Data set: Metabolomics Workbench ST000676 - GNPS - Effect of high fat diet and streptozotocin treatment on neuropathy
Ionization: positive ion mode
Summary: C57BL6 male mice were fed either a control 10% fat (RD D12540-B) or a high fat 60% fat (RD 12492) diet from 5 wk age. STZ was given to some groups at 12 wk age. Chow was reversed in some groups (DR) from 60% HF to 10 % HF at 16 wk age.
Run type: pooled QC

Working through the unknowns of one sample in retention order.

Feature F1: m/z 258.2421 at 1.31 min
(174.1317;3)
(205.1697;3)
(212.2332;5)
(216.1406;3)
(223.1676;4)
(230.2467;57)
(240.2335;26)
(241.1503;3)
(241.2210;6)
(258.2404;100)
Composition C15H32NO2+; not identified further. A better scan would help confirm this.
Peaks: m/z 258.2404 C15H32NO2+ (precursor); m/z 230.2467 C14H32NO+ (loss of CO)

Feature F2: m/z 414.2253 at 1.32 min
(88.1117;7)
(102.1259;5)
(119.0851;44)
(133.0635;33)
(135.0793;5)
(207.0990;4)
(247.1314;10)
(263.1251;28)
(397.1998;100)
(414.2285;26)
Likely formula C24H28O5 ([M+NH4]+, ion C24H32NO5+).
Peaks: m/z 414.2285 C24H32NO5+ (precursor); m/z 397.1998 C24H29O5+ (loss of NH3); m/z 247.1314 C15H19O3+; m/z 135.0793 C9H11O+; m/z 133.0635 C9H9O+; m/z 119.0851 C9H11+

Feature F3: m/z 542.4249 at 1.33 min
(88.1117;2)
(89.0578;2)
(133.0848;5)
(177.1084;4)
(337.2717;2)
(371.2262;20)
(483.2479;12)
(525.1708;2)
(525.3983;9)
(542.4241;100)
Tentative composition C27H60NO9+. A better scan would help confirm this.
Peaks: m/z 542.4241 C27H60NO9+ (precursor); m/z 525.3983 C27H57O9+ (loss of NH3); m/z 371.2262 C16H35O9+; m/z 133.0848 C6H13O3+
Ranked candidates for C27H56O9 [M+NH4]+: CCCCCCCCCCCOCCOCCOCCOCCOCCOCCOCCOCCO, p=25%; not listed, p=75%

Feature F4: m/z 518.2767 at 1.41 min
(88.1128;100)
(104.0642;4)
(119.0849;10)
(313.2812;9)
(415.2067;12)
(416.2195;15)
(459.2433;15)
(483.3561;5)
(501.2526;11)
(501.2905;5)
Small ions: 119.0849 C9H11+, 88.1128 C5H14N+.

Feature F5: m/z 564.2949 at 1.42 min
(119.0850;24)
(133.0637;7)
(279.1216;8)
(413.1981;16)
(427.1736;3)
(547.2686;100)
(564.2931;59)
Tentative composition C33H42NO7+.
Peaks: m/z 564.2931 C33H42NO7+ (precursor); m/z 547.2686 C33H39O7+ (loss of NH3); m/z 413.1981 C27H27NO3+•; m/z 279.1216 C15H19O5+; m/z 133.0637 C9H9O+; m/z 119.0850 C9H11+

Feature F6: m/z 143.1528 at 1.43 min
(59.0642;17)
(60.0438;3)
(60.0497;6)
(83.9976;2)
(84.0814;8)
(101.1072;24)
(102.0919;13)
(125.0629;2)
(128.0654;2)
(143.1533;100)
Likely formula C8H18N2 ([M+H]+, ion C8H19N2+).

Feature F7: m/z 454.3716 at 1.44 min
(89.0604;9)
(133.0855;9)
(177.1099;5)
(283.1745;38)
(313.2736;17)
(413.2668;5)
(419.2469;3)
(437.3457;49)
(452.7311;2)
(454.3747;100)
Likely formula C23H48O7 ([M+NH4]+, ion C23H52NO7+). Likely class: Organooxygen compounds. A better scan would help confirm this.
Peaks: m/z 454.3747 C23H52NO7+ (precursor); m/z 437.3457 C23H49O7+ (loss of NH3); m/z 283.1745 C12H27O7+; m/z 133.0855 C6H13O3+; m/z 89.0604 C4H9O2+
Ranked candidates for C23H48O7 [M+NH4]+: CCCCCCCCCCCOCCOCCOCCOCCOCCOCCO, p=36%; not listed, p=64%

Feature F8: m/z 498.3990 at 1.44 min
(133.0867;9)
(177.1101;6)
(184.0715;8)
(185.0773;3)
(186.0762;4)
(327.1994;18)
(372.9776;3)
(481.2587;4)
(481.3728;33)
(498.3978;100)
Likely formula C25H52O8 ([M+NH4]+, ion C25H56NO8+). Likely class: Organooxygen compounds. A better scan would help confirm this.
Peaks: m/z 498.3978 C25H56NO8+ (precursor); m/z 481.3728 C25H53O8+ (loss of NH3); m/z 327.1994 C14H31O8+; m/z 186.0762 C8H12NO4+; m/z 184.0715 C9H12O4+•
Ranked candidates for C25H52O8 [M+NH4]+: CCCCCCCCCCCOCCOCCOCCOCCOCCOCCOCCO, p=30%; CCCCCCCCCC(C)OCCOCCOCCOCCOCCOCCOCCO (in silico), p=6%; not listed, p=64%
